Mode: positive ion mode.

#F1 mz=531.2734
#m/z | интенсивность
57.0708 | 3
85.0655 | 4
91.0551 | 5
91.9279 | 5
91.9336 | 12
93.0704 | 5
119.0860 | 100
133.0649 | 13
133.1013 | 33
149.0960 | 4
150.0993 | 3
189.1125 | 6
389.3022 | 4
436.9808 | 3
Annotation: Fragments with one fitting formula: 133.1013 C10H13+, 119.0860 C9H11+, 91.0551 C7H7+. Observed at 3.9 min.

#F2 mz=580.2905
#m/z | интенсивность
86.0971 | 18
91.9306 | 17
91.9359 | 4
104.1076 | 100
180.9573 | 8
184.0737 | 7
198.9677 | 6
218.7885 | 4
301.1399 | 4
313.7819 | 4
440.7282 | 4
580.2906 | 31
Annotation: Fragments with one fitting formula: 104.1076 C5H14NO+, 86.0971 C5H12N+. Possible markers: 104.1076 (choline). Formula candidates: C28H47NNaO8S+, score 0.20. Observed at 4.0 min.

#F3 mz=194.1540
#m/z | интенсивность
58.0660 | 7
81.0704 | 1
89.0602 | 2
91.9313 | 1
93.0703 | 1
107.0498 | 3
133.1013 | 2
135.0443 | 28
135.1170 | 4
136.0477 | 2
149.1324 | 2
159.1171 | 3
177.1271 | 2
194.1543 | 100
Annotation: Ion C12H20NO+, likely [M+H]+ of C12H19NO; structure open. Observed at 3.9 min.

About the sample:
Sample origin: Homo sapiens
Acquired on: Q-Exactive
Preparation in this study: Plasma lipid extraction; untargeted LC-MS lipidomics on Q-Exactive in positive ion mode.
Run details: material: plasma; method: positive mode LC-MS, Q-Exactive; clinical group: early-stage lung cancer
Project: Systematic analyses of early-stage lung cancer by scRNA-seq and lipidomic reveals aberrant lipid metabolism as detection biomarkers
